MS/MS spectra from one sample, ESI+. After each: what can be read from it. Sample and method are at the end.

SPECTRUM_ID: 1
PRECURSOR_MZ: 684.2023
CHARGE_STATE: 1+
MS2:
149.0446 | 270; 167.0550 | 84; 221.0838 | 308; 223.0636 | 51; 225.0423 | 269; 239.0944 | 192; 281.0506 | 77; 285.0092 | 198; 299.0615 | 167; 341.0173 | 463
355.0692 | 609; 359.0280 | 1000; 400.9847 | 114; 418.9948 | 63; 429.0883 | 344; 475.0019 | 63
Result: Reads as siloxane background ion. Confidence 0.95. Retention 0.2 min.

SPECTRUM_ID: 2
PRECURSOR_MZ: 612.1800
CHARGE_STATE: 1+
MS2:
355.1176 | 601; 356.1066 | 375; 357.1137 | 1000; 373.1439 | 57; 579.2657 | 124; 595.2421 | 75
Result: Reads as siloxane background ion. This scan alone may not settle the call. Confidence 0.93. Retention 0.2 min.

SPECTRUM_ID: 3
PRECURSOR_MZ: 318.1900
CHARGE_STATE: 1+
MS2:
97.0646 | 403 "C6H9O+"; 98.9834 | 52; 99.0440 | 1000 "C5H7O2+"; 101.0597 | 106 "C5H9O2+"; 101.0818 | 45; 106.8892 | 63; 111.0435 | 74 "C6H7O2+"; 113.0593 | 94 "C6H9O2+"; 115.0751 | 254 "C6H11O2+"; 115.9632 | 58
117.9593 | 291; 123.0798 | 88 "C8H11O+ (C7H17NO5 lost)"; 139.0096 | 47; 157.0858 | 196 "C8H13O3+ (C7H15NO3 lost)"; 299.8442 | 49
Result: Tentative composition C15H28NO6+. Confidence 0.87. Retention 0.4 min.

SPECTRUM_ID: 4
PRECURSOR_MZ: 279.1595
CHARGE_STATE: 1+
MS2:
109.0644 | 123 "C7H9O+ (C9H14O3 lost)"; 109.1011 | 115 "C8H13+ (C8H10O4 lost)"; 119.0856 | 126 "C9H11+ (C7H12O4 lost)"; 121.1010 | 137 "C9H13+ (C7H10O4 lost)"; 123.0799 | 143 "C8H11O+ (C8H12O3 lost)"; 123.1169 | 125 "C9H15+ (C7H8O4 lost)"; 125.8410 | 85; 137.0953 | 105 "C9H13O+ (C7H10O3 lost)"; 145.9140 | 93; 149.0232 | 430 "C8H5O3+ (C8H18O lost)"
149.0974 | 125 "C10H13O+ (C6H10O3 lost)"; 162.9066 | 125; 163.1102 | 125 "C11H15O+ (C5H8O3 lost)"; 177.1251 | 88; 180.8376 | 105; 243.1381 | 167 "C16H19O2+ (2 H2O lost)"; 261.1461 | 249 "C16H21O3+ (H2O lost)"; 261.2216 | 134; 274.9650 | 115; 279.1564 | 1000 "precursor"
Result: C16H23O4+; most likely C16H22O4 as [M+H]+. No structure assigned. Confidence 0.82. Retention 0.5 min.

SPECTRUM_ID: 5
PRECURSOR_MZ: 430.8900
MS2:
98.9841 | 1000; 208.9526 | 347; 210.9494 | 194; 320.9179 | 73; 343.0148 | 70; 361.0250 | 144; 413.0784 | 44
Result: Reads as inorganic or metal-containing ion. Confidence 0.80. Retention 1.1 min.

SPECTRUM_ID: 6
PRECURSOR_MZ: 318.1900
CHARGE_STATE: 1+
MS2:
97.0648 | 367 "C6H9O+"; 99.0440 | 1000 "C5H7O2+"; 101.0595 | 131 "C5H9O2+"; 106.8891 | 54; 111.0438 | 52 "C6H7O2+"; 115.0753 | 294 "C6H11O2+"; 115.9638 | 157; 117.9593 | 938; 120.1238 | 41; 123.0802 | 47 "C8H11O+ (C7H17NO5 lost)"
125.0593 | 65 "C7H9O2+ (C8H19NO4 lost)"; 157.0855 | 327 "C8H13O3+ (C7H15NO3 lost)"; 294.7948 | 54; 303.9316 | 52; 312.8045 | 67
Result: C15H28NO6+; most likely C15H24O6 as [M+NH4]+. No structure assigned. Confidence 0.85. Retention 1.4 min.

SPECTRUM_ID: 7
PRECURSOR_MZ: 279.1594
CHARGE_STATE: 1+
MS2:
95.0859 | 235 "C7H11+ (C9H12O4 lost)"; 98.9783 | 116; 109.1012 | 134 "C8H13+ (C8H10O4 lost)"; 111.0437 | 191 "C6H7O2+ (C10H16O2 lost)"; 123.0800 | 169 "C8H11O+ (C8H12O3 lost)"; 123.1167 | 257 "C9H15+ (C7H8O4 lost)"; 137.0956 | 195 "C9H13O+ (C7H10O3 lost)"; 145.0997 | 109; 149.0229 | 760 "C8H5O3+ (C8H18O lost)"; 173.0961 | 133 "C12H13O+ (C4H10O3 lost)"
173.1335 | 123 "C13H17+ (C3H6O4 lost)"; 234.8922 | 252; 243.1334 | 155; 261.2185 | 133; 279.1553 | 1000
Result: Tentatively Butyl isobutyl phthalate, CCCCOC(=O)c1ccccc1C(=O)OCC(C)C or a related isomer (C16H22O4, [M+H]+). Confidence 0.50. Retention 1.5 min.

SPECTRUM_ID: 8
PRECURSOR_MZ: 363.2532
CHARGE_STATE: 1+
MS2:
133.9177 | 65; 149.0232 | 1000 "C8H5O3+"; 151.0736 | 60; 258.9887 | 71
Result: Tentatively Diheptyl phthalate, CCCCCCCOC(=O)c1ccccc1C(=O)OCCCCCCC or a related isomer (C22H34O4, [M+H]+). Confidence 0.62. Retention 2.1 min.
Structure candidates for C22H34O4 [M+H]+, most likely first: Diheptyl phthalate, CCCCCCCOC(=O)c1ccccc1C(=O)OCCCCCCC, p=0.34; Diisoheptyl phthalate, CC(C)CCCCOC(=O)c1ccccc1C(=O)OCCCCC(C)C, p=0.06; other, p=0.60

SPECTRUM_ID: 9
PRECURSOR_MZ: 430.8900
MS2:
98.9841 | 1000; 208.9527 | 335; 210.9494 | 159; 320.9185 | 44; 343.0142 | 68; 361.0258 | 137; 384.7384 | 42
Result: Reads as inorganic or metal-containing ion. Confidence 0.80. Retention 2.4 min.

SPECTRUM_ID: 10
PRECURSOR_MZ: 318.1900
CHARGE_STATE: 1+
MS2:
95.0852 | 67 "C7H11+"; 97.0648 | 398 "C6H9O+"; 99.0440 | 1000 "C5H7O2+"; 101.0596 | 168 "C5H9O2+"; 113.0599 | 67 "C6H9O2+"; 115.0751 | 339 "C6H11O2+"; 115.9640 | 62; 117.9592 | 311; 123.0808 | 92 "C8H11O+ (C7H17NO5 lost)"; 130.1168 | 46
137.0980 | 68; 157.0851 | 174 "C8H13O3+ (C7H15NO3 lost)"; 189.8839 | 45; 303.8768 | 46
Result: C15H28NO6+; most likely C15H24O6 as [M+NH4]+. No structure assigned. Confidence 0.87. Retention 2.5 min.

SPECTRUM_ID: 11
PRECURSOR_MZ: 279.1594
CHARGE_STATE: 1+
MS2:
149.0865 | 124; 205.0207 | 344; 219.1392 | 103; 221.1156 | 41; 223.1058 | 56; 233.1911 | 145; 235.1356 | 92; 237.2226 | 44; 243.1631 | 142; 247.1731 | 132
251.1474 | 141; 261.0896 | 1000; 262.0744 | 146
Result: Tentative composition C16H23O4+. This scan alone may not settle the call. Some main peaks are unassigned, so the spectrum may be mixed. Retention 2.7 min.

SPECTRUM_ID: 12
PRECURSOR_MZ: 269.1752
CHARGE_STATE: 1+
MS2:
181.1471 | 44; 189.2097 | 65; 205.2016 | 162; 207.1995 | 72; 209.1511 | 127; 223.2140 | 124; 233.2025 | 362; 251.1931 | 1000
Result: Composition C15H25O4+; not identified further. This scan alone may not settle the call. Some main peaks are unassigned, so the spectrum may be mixed. Retention 2.7 min.

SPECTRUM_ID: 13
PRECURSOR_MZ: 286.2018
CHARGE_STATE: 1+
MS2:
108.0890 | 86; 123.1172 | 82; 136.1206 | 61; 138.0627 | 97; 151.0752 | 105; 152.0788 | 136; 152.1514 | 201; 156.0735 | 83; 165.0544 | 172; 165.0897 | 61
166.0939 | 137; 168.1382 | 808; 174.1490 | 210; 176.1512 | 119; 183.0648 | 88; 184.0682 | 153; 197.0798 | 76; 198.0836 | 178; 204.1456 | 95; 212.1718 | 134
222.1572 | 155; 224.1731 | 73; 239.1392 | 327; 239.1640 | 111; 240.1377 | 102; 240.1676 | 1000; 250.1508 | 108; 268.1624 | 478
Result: Tentative composition C15H28NO4+. This scan alone may not settle the call. Retention 2.8 min.

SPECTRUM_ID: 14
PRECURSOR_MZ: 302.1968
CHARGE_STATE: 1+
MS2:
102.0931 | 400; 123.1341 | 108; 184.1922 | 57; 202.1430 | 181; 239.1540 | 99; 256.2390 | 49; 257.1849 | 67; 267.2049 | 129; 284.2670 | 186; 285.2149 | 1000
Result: Composition C15H28NO5+; not identified further. This scan alone may not settle the call. Some main peaks are unassigned, so the spectrum may be mixed. Retention 2.8 min.

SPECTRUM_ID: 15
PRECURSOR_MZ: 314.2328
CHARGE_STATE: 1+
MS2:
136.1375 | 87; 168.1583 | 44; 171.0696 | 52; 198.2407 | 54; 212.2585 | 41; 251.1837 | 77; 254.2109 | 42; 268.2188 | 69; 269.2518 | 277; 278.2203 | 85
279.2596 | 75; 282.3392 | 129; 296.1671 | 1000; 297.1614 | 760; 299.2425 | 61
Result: Tentative composition C17H32NO4+. This scan alone may not settle the call. Some main peaks are unassigned, so the spectrum may be mixed. Retention 2.9 min.

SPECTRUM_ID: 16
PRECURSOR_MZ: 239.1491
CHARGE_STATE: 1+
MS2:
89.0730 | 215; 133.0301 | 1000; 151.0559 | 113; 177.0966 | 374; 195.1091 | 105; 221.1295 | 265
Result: Composition C10H23O6+; not identified further. This scan alone may not settle the call. Some main peaks are unassigned, so the spectrum may be mixed. Retention 3.1 min.

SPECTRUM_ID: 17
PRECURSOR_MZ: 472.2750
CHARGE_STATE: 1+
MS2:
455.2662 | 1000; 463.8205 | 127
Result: Tentative composition C20H42NO11+. This scan alone may not settle the call. Some main peaks are unassigned, so the spectrum may be mixed. Retention 3.1 min.

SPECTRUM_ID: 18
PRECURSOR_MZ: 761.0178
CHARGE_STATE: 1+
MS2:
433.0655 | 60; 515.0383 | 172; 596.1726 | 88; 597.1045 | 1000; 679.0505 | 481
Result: Likely salt cluster ion: C18H27O18Na10+. This scan alone may not settle the call. Confidence 0.84. Retention 3.2 min.

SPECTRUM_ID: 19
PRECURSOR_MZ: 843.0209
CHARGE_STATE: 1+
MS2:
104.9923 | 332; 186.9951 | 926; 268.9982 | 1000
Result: Likely salt cluster ion: C20H30O20Na11+. Confidence 0.66. Retention 3.2 min.

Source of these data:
Organism: Homo sapiens
Instrument: LTQ Orbitrap Velos
Material: primary lung fibroblasts
Time: 24 h
Method: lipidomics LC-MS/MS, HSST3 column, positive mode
Treatment: mock infection (control)
Dataset: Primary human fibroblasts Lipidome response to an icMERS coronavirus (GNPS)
